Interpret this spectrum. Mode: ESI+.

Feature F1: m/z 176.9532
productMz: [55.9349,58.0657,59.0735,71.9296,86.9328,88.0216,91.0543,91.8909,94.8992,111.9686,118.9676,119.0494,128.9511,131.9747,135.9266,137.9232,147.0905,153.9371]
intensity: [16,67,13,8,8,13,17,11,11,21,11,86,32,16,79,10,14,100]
Reads as inorganic or metal-containing ion. It comes off at 502 s.

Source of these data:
Source: Homo sapiens
Mass spectrometer: Q Exactive
Study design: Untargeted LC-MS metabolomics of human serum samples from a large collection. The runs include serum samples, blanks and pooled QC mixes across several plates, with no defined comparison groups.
This injection: material: serum
Title: U19 T1000 Serum Untargeted Metabolomics
